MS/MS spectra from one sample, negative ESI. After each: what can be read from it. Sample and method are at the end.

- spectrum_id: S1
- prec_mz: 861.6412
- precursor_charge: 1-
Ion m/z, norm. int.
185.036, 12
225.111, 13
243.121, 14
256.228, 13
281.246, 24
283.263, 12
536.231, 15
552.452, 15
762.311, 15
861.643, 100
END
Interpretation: Tentative composition C51H89O10-. A better scan would help confirm this. Observed at 262 s. CE 35.

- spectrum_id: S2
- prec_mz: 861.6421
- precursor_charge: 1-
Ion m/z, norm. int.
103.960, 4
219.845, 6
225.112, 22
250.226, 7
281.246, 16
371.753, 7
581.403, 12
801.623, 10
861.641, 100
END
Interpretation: Tentative composition C51H89O10-. A better scan would help confirm this. Estimated probability 0.75. Observed at 255 s. CE 35.
Peak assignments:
225.112 C12H17O4-
281.246 C18H33O2-
581.403 C33H57O8-
801.623 C49H85O8-
861.641 precursor

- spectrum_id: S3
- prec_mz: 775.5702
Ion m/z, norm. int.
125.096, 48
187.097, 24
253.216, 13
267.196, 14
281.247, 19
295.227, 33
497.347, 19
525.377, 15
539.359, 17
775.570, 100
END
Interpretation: Tentative composition C46H79O9-. Observed at 254 s. CE 35.
Peak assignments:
125.096 C8H13O-
187.097 C9H15O4-
253.216 C16H29O2-
267.196 C16H27O3-
281.247 C18H33O2-
295.227 C18H31O3-
497.347 C28H49O7-
525.377 C30H53O7-
775.570 precursor

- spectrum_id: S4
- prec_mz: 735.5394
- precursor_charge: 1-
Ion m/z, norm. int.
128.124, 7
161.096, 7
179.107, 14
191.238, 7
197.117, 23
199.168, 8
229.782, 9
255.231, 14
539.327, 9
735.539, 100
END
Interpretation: Ranked ion formulas (unconfirmed): C43H75O9- 0.80. Top candidate: [M-H]- of C43H76O9. Under C43H75O9-: peaks explained: 255.231 C16H31O2-, 197.117 C11H17O3-, 179.107 C11H15O2-, 161.096 C11H13O-. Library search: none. Observed at 263 s. CE 35.

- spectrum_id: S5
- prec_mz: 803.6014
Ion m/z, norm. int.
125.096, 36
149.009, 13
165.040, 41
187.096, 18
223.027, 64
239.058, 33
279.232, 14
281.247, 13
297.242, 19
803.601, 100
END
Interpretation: Ion formula C48H83O9-; adduct and structure open. A better scan would help confirm this. Estimated probability 0.96. The spectrum may be mixed. Observed at 259 s. CE 35.
Peak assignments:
125.096 C8H13O-
149.009 C4H5O6-
165.040 C5H9O6-
187.096 C9H15O4-
279.232 C18H31O2-
281.247 C18H33O2-
297.242 C18H33O3-
803.601 precursor

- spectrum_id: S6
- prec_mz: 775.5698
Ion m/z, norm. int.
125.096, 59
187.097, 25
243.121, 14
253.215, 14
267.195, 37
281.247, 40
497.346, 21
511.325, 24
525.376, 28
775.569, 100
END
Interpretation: Tentative composition C46H79O9-. Observed at 260 s. CE 35.
Peak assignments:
125.096 C8H13O-
187.097 C9H15O4-
253.215 C16H29O2-
267.195 C16H27O3-
281.247 C18H33O2-
497.346 C28H49O7-
511.325 C28H47O8-
525.376 C30H53O7-
775.569 precursor

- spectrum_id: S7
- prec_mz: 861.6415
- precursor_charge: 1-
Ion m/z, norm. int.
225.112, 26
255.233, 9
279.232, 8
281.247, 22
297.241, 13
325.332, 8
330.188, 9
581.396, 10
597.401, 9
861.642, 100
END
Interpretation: Tentative composition C51H89O10-. Observed at 259 s. CE 35.
Peak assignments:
225.112 C12H17O4-
279.232 C18H31O2-
281.247 C18H33O2-
297.241 C18H33O3-
861.642 precursor

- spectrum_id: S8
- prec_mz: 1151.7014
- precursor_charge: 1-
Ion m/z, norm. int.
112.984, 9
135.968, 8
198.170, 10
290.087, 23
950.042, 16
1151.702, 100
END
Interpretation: C57H103N2O21-; most likely C57H104N2O21 as [M-H]-. No structure assigned. Observed at 262 s. CE 35.

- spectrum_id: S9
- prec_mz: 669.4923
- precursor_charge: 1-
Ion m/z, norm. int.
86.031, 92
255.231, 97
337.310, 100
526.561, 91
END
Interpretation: Tentative composition C38H69O9-. Estimated probability 0.87. Observed at 254 s. CE 35.
Peak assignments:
255.231 C16H31O2-
337.310 C22H41O2-

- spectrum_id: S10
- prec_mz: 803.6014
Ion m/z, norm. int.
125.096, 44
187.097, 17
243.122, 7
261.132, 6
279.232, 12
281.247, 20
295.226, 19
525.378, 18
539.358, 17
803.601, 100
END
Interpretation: Tentative composition C48H83O9-. Observed at 262 s. CE 35.
Peak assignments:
125.096 C8H13O-
187.097 C9H15O4-
243.122 C12H19O5-
261.132 C12H21O6-
279.232 C18H31O2-
281.247 C18H33O2-
295.226 C18H31O3-
525.378 C30H53O7-
803.601 precursor

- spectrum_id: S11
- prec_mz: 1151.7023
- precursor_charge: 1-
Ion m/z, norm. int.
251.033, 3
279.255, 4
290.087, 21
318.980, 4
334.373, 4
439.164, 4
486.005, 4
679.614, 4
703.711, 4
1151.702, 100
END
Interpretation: [M-H]- of C57H104N2O21; a weak lead is GM3 d18:1/16:0, CCCCCCCCCCCCCC=CC(O)C(COC1OC(CO)C(OC2OC(CO)C(O)C(OC3(C(=O)O)CC(O)C(NC(C)=O)C(C(O)C(O)CO)O3)C2O)C(O)C1O)NC(=O)CCCCCCCCCCCCCCC or something close to it. Likely class: Sphingolipids. Estimated probability 0.51. Observed at 253 s. CE 35.
Peak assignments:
290.087 C11H16NO8-
318.980 C9H5NO12-•
703.711 C51H91-
1151.702 precursor
Possible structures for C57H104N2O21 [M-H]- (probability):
GM3 d18:1/16:0, CCCCCCCCCCCCCC=CC(O)C(COC1OC(CO)C(OC2OC(CO)C(O)C(OC3(C(=O)O)CC(O)C(NC(C)=O)C(C(O)C(O)CO)O3)C2O)C(O)C1O)NC(=O)CCCCCCCCCCCCCCC 0.38
GM3 d20:1/14:0, CCCCCCCCCCCCCCCC=CC(O)C(COC1OC(CO)C(OC2OC(CO)C(O)C(OC3(C(=O)O)CC(O)C(NC(C)=O)C(C(O)C(O)CO)O3)C2O)C(O)C1O)NC(=O)CCCCCCCCCCCCC 0.10
GM3 d18:0/16:1, CCCCCCC=CCCCCCCCC(=O)NC(COC1OC(CO)C(OC2OC(CO)C(O)C(OC3(C(=O)O)CC(O)C(NC(C)=O)C(C(O)C(O)CO)O3)C2O)C(O)C1O)C(O)CCCCCCCCCCCCCCC 0.08
GM3 d20:0/14:1, CCCCC=CCCCCCCCC(=O)NC(COC1OC(CO)C(OC2OC(CO)C(O)C(OC3(C(=O)O)CC(O)C(NC(C)=O)C(C(O)C(O)CO)O3)C2O)C(O)C1O)C(O)CCCCCCCCCCCCCCCCC 0.06
none of these 0.38

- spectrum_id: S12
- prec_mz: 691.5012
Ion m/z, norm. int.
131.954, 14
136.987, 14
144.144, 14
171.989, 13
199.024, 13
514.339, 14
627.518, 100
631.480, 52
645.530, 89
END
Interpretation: Ion formula C36H72N2O8P-; adduct and structure open. The spectrum may be mixed. Observed at 259 s. CE 35.

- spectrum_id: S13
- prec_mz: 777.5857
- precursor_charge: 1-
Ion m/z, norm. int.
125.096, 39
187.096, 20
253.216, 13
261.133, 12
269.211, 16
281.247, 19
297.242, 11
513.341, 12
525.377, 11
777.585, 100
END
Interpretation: Tentative composition C46H81O9-. Observed at 255 s. CE 35.
Peak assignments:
125.096 C8H13O-
187.096 C9H15O4-
253.216 C16H29O2-
261.133 C12H21O6-
269.211 C16H29O3-
281.247 C18H33O2-
297.242 C18H33O3-
513.341 C28H49O8-
525.377 C30H53O7-
777.585 precursor

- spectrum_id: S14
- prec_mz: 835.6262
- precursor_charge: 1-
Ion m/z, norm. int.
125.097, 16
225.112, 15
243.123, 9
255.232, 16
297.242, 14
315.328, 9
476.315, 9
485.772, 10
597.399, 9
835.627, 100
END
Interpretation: Tentative composition C49H87O10-. Observed at 253 s. CE 35.
Peak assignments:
125.097 C8H13O-
225.112 C12H17O4-
243.123 C12H19O5-
255.232 C16H31O2-
297.242 C18H33O3-
597.399 C33H57O9-
835.627 precursor

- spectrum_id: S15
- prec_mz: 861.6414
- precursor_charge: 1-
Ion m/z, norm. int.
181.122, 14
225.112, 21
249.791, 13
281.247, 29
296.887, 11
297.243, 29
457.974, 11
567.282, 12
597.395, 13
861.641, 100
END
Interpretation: Tentative composition C51H89O10-. A better scan would help confirm this. Observed at 252 s. CE 35.

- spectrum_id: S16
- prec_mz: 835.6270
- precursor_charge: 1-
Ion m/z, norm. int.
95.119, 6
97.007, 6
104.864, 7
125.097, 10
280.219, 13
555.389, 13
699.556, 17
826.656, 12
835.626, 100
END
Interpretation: Ion formula C49H87O10-; adduct and structure open. A better scan would help confirm this. Observed at 261 s. CE 35.

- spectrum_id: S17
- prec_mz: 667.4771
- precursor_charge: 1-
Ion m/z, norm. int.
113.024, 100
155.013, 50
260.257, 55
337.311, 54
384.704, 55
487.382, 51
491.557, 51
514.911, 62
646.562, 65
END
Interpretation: Tentative composition C38H67O9-. Some main peaks are unassigned, so the spectrum may be mixed. Observed at 261 s. CE 35.

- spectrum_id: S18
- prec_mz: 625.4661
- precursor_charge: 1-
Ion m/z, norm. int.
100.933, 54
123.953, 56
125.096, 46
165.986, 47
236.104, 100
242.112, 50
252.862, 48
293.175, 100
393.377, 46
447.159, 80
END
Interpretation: Tentative composition C36H65O8-. Observed at 259 s. CE 35.

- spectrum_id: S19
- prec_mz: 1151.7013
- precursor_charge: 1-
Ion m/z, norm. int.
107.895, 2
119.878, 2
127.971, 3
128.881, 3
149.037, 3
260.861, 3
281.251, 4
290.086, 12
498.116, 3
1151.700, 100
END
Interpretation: C57H103N2O21-; most likely C57H104N2O21 as [M-H]-. No structure assigned. Observed at 259 s. CE 35.

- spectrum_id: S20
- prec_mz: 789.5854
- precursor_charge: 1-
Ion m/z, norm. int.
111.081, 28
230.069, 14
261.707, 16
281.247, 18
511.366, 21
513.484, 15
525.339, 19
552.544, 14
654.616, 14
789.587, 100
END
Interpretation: Tentative composition C47H81O9-. A better scan would help confirm this. Observed at 260 s. CE 35.

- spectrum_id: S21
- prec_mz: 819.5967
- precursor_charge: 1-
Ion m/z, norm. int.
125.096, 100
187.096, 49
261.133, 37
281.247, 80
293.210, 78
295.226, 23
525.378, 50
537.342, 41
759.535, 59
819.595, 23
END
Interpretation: Tentative composition C48H83O10-. Observed at 263 s. CE 35.
Peak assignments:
125.096 C8H13O-
187.096 C9H15O4-
261.133 C12H21O6-
281.247 C18H33O2-
293.210 C18H29O3-
295.226 C18H31O3-
525.378 C30H53O7-
537.342 C30H49O8-
759.535 C45H75O9-
819.595 precursor

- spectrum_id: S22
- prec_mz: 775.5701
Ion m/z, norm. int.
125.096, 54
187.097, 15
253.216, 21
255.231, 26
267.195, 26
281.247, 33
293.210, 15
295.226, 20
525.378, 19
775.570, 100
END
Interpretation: Tentative composition C46H79O9-. This ion alone may not settle the call. Estimated probability 0.84. Observed at 263 s. CE 35.
Peak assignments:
125.096 C8H13O-
187.097 C9H15O4-
253.216 C16H29O2-
255.231 C16H31O2-
267.195 C16H27O3-
281.247 C18H33O2-
293.210 C18H29O3-
295.226 C18H31O3-
525.378 C30H53O7-
775.570 precursor

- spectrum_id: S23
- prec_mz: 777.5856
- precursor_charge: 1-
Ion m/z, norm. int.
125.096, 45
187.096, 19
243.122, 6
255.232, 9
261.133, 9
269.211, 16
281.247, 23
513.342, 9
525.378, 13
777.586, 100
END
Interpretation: Tentative composition C46H81O9-. Observed at 258 s. CE 35.
Peak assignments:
125.096 C8H13O-
187.096 C9H15O4-
243.122 C12H19O5-
255.232 C16H31O2-
261.133 C12H21O6-
269.211 C16H29O3-
281.247 C18H33O2-
513.342 C28H49O8-
525.378 C30H53O7-
777.586 precursor

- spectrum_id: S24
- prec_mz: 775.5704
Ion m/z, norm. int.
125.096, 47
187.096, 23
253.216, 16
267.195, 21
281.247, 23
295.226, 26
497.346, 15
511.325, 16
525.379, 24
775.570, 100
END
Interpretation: Tentative composition C46H79O9-. Observed at 257 s. CE 35.
Peak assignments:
125.096 C8H13O-
187.096 C9H15O4-
253.216 C16H29O2-
267.195 C16H27O3-
281.247 C18H33O2-
295.226 C18H31O3-
497.346 C28H49O7-
511.325 C28H47O8-
775.570 precursor

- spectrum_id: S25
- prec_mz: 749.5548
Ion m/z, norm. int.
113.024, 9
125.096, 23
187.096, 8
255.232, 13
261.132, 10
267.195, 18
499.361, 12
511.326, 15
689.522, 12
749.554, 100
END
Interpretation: No formula scored well. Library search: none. Observed at 258 s. CE 35.

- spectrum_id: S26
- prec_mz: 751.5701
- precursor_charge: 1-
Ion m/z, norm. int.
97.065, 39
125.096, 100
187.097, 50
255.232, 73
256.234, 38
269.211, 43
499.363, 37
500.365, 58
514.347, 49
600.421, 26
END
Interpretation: C44H79O9-; most likely C44H80O9 as [M-H]-. No structure assigned. A better scan would help confirm this. Estimated probability 0.88. Observed at 258 s. CE 35.
Peak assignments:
97.065 C6H9O-
125.096 C8H13O-
187.097 C9H15O4-
255.232 C16H31O2-
269.211 C16H29O3-
499.363 C28H51O7-
600.421 C33H60O9-•

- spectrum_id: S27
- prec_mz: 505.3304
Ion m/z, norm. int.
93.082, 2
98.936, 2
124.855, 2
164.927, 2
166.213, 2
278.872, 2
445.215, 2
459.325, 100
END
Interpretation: Tentative composition C33H45O4-. Estimated probability 0.79. Observed at 260 s. CE 35.
Peak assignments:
459.325 C32H43O2-

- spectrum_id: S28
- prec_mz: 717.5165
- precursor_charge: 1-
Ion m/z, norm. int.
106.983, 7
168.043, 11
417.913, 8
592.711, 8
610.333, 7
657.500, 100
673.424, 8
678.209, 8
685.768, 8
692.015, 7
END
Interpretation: Ion formula C38H74N2O8P-; adduct and structure open. A better scan would help confirm this. Observed at 263 s. CE 35.

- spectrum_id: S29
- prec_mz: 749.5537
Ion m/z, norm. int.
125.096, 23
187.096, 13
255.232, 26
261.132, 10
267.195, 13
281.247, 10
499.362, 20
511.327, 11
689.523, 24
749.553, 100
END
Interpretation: No formula scored well. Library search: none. Observed at 255 s. CE 35.

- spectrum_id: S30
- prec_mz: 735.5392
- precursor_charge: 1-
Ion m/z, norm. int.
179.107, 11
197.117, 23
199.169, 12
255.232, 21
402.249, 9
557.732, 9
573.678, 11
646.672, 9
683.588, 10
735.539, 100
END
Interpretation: No formula scored well. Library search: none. Observed at 259 s. CE 35.

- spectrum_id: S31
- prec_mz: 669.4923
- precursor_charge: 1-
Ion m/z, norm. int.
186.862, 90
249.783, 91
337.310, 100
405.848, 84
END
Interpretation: Tentative composition C38H69O9-. Some main peaks are unassigned, so the spectrum may be mixed. Observed at 257 s. CE 35.

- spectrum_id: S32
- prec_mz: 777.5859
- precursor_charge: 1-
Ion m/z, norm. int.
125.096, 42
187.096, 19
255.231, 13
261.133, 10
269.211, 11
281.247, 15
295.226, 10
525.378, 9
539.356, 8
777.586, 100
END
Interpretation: Tentative composition C46H81O9-. Observed at 261 s. CE 35.
Peak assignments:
125.096 C8H13O-
187.096 C9H15O4-
255.231 C16H31O2-
261.133 C12H21O6-
269.211 C16H29O3-
281.247 C18H33O2-
295.226 C18H31O3-
525.378 C30H53O7-
539.356 C30H51O8-
777.586 precursor

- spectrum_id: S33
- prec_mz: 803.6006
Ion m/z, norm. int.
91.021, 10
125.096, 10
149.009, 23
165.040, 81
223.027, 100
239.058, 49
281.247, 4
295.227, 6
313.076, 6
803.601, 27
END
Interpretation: Ion formula C48H83O9-; adduct and structure open. A better scan would help confirm this. The spectrum may be mixed. Observed at 255 s. CE 35.

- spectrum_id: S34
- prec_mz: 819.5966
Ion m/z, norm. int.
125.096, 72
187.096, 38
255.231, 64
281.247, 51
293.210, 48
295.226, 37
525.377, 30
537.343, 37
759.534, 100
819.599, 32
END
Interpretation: Ion formula C48H83O10-; adduct and structure open. Likely class: Glycerolipids. A better scan would help confirm this. Estimated probability 0.97. Observed at 257 s. CE 35.
Peak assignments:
125.096 C8H13O-
187.096 C9H15O4-
255.231 C16H31O2-
281.247 C18H33O2-
293.210 C18H29O3-
295.226 C18H31O3-
525.377 C30H53O7-
819.599 precursor

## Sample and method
Organism: Homo sapiens
MS platform: Obitrap ID-X Tribrid
Sample metadata: decomposition stage: Fresh; time: 2-10 days (fresh, pre-placement); method: HILIC, negative ESI, metabolomics; clinical group: deceased body donor; material: tibial bone
Dataset: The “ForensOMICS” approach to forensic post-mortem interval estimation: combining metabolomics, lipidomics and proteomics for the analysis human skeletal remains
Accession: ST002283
